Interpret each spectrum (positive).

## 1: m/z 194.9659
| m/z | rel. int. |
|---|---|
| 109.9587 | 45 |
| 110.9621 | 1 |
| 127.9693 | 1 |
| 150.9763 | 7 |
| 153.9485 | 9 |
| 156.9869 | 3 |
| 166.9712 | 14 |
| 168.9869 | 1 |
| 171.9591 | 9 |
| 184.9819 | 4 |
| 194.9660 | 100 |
Likely inorganic or metal-containing ion. tR 0.6 min.

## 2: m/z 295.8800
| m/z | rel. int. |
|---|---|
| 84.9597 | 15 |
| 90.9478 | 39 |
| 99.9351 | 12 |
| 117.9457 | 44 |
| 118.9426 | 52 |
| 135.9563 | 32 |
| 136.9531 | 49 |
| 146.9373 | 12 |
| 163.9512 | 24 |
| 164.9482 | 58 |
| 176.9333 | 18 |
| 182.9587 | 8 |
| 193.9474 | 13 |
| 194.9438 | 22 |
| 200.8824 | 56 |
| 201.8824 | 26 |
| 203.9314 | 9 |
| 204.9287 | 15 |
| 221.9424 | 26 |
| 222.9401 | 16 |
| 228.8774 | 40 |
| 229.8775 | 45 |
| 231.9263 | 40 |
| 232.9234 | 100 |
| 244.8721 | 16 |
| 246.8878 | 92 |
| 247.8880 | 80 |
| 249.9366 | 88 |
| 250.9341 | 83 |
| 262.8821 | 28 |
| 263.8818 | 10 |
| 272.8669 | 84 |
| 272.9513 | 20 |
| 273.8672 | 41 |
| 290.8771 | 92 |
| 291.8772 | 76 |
Likely inorganic or metal-containing ion. tR 0.6 min.

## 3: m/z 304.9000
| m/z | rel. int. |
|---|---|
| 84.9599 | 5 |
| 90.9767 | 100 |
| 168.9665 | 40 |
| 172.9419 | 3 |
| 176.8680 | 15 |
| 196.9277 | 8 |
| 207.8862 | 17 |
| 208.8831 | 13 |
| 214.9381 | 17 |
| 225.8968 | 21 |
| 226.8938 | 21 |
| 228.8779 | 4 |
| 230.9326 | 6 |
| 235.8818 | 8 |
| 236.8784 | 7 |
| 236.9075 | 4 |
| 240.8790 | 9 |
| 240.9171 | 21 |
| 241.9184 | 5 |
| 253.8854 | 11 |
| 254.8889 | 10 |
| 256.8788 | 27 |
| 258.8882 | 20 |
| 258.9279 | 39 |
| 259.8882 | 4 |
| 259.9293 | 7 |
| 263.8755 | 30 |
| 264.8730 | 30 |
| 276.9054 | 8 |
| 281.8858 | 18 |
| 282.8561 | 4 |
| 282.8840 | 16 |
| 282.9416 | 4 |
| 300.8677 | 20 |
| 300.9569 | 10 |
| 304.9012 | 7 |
Likely inorganic or metal-containing ion. tR 0.6 min.

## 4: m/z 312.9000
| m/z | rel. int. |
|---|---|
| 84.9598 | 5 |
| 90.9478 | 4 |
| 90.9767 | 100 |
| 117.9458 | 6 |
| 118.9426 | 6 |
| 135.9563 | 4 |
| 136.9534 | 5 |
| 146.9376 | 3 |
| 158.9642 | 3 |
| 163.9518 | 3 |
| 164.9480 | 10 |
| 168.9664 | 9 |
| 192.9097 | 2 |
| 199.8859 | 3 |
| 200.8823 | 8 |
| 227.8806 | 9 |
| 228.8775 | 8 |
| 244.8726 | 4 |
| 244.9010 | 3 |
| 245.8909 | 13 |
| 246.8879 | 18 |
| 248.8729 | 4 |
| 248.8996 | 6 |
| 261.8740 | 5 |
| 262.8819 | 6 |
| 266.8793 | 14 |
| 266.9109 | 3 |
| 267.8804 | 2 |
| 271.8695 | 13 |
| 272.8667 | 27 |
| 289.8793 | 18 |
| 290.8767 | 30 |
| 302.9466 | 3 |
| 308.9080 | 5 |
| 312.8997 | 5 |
Likely inorganic or metal-containing ion. tR 0.6 min.

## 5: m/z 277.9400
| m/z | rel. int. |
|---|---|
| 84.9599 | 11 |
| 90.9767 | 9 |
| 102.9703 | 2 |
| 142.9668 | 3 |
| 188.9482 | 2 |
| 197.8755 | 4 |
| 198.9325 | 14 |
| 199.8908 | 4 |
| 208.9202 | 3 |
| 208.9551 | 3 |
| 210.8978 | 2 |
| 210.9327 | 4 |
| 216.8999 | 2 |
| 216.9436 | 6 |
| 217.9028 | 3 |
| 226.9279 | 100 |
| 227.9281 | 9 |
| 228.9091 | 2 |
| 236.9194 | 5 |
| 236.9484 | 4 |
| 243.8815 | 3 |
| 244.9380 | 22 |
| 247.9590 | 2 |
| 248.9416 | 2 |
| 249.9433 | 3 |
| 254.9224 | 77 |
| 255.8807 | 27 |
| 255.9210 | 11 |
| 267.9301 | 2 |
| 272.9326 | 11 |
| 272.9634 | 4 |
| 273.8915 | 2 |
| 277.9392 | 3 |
Likely inorganic or metal-containing ion. tR 0.6 min.

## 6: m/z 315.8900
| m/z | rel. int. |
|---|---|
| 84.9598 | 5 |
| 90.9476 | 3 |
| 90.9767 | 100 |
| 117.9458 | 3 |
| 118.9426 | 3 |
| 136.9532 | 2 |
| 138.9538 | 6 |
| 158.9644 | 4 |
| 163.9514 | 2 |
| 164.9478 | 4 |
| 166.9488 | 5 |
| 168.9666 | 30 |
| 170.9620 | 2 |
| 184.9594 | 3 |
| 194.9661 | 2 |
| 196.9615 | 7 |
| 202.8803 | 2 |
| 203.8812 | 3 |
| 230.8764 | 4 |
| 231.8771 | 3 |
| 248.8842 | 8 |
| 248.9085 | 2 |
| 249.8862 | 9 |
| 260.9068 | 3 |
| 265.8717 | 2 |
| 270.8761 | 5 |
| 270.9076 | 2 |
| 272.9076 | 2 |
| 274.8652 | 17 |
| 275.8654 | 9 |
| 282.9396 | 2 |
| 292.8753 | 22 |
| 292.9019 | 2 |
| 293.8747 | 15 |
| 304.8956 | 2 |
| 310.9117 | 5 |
Likely inorganic or metal-containing ion. tR 0.6 min.

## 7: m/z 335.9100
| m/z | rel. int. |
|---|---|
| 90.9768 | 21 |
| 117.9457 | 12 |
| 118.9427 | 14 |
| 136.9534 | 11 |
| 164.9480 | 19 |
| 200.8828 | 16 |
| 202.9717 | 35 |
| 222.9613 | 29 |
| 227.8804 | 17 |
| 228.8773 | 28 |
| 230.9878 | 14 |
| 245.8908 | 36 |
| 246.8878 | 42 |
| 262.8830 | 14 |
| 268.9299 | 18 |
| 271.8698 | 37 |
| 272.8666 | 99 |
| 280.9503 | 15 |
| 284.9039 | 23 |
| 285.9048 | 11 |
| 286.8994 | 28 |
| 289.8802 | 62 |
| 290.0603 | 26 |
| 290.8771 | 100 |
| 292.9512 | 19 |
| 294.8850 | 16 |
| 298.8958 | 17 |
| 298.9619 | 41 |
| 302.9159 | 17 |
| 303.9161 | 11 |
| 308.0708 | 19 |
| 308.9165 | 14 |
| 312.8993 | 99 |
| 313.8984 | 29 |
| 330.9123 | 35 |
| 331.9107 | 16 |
Likely inorganic or metal-containing ion. tR 0.6 min.

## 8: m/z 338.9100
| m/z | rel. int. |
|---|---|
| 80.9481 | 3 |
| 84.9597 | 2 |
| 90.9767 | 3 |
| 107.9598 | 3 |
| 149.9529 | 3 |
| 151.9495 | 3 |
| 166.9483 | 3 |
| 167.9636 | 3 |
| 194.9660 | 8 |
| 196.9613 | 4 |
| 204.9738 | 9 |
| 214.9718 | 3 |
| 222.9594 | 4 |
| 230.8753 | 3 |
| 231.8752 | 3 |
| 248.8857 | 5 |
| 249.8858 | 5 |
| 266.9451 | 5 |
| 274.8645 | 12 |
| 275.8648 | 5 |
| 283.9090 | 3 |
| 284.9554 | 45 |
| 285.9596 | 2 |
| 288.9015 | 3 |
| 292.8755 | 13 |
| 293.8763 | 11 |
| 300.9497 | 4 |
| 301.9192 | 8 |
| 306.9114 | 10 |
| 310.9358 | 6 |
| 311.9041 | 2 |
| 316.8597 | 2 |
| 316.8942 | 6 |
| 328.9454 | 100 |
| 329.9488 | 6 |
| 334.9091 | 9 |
Likely inorganic or metal-containing ion. tR 0.6 min.

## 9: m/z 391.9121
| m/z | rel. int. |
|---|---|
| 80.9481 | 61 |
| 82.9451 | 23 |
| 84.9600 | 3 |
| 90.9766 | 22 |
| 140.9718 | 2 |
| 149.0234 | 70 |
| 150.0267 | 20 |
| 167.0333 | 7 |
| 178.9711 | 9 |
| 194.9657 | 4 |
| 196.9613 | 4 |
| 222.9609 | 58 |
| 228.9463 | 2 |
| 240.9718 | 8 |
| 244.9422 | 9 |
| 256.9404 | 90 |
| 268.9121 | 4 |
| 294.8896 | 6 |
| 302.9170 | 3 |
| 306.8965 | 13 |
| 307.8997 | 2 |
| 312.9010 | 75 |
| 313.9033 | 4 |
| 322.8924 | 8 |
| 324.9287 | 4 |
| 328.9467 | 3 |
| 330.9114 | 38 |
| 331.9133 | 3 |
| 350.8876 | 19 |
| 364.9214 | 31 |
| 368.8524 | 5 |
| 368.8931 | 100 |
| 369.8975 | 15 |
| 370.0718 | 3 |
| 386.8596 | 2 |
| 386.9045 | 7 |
Likely inorganic or metal-containing ion. tR 0.6 min.

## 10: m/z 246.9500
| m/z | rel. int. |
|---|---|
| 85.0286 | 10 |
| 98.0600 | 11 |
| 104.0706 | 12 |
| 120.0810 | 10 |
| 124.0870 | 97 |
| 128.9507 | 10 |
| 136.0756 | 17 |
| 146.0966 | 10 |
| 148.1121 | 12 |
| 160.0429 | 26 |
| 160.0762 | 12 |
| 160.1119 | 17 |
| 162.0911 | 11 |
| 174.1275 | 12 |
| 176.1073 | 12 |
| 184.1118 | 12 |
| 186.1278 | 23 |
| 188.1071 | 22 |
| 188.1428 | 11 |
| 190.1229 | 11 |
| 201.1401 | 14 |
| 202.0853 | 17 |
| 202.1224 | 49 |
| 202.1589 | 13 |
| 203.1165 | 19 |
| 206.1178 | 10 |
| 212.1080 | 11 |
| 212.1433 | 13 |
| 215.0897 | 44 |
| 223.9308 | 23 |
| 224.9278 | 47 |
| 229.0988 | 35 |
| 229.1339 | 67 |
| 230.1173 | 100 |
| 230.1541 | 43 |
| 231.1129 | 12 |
Unknown. tR 0.6 min.

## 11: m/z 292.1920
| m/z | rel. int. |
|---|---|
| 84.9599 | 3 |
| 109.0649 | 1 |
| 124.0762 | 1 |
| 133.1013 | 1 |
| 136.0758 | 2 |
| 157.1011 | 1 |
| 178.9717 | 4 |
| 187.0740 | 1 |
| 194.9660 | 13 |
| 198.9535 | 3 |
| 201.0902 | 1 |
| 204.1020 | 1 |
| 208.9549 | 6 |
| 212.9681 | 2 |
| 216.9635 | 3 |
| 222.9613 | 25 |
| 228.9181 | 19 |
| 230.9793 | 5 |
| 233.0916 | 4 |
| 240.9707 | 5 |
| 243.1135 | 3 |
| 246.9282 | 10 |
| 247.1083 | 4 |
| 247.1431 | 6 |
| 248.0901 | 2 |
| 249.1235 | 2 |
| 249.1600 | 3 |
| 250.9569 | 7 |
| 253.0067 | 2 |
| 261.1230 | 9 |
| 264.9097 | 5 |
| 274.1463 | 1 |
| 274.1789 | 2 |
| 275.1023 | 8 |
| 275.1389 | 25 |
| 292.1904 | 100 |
Small ions: 157.1011 C12H13+, 136.0758 C8H10NO+, 124.0762 C7H10NO+, 109.0649 C7H9O+. tR 0.7 min.

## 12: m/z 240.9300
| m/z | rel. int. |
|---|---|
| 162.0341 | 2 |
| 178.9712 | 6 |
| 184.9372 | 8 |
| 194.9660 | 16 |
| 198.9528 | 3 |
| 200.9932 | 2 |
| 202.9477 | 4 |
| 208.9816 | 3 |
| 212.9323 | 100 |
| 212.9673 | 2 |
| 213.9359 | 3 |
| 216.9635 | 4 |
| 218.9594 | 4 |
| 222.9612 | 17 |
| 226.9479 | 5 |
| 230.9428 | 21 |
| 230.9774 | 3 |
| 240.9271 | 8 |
Likely inorganic or metal-containing ion. tR 0.7 min.

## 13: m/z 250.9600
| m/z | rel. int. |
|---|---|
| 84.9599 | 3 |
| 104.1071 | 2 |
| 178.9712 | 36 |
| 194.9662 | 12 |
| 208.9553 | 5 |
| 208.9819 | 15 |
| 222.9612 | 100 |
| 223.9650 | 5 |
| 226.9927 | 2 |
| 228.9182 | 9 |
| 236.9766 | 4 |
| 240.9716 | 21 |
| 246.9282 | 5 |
Likely inorganic or metal-containing ion. tR 0.7 min.

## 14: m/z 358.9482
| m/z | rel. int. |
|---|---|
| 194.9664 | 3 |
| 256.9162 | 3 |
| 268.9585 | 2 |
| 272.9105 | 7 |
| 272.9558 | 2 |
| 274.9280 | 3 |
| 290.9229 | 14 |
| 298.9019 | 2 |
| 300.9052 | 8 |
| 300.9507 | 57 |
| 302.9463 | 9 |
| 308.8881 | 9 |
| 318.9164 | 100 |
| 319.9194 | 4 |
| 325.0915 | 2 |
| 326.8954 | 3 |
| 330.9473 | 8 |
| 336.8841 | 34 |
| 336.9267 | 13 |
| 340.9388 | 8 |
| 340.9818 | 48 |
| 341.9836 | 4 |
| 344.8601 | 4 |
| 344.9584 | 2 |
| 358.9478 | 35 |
Likely inorganic or metal-containing ion. tR 0.7 min.

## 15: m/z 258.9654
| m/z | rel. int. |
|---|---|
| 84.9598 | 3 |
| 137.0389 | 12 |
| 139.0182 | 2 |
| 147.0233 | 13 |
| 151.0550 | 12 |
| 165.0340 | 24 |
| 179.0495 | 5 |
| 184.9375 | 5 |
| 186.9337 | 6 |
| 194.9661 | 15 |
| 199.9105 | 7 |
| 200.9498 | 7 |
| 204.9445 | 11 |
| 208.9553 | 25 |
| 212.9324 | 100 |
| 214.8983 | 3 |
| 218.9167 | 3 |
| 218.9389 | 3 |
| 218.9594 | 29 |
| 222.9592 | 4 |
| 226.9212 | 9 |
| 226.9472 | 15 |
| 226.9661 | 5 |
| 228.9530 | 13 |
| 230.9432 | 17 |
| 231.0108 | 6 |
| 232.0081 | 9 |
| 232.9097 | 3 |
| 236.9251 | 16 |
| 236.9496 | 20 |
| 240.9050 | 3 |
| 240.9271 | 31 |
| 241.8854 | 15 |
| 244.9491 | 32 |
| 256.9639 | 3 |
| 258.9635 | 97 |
Likely inorganic or metal-containing ion. tR 0.8 min.

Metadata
Source given for the study: environmental samples
Instrument: Q Exactive
Preparation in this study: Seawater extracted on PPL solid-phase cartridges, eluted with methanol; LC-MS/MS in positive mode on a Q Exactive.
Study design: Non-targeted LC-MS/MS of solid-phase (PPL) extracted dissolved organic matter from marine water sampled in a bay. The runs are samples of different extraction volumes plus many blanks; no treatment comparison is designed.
Material: seawater dissolved organic matter
Method: positive mode
Extract: PPL solid-phase extraction
Project: Marine DOM Hawaii K-Bay Survey
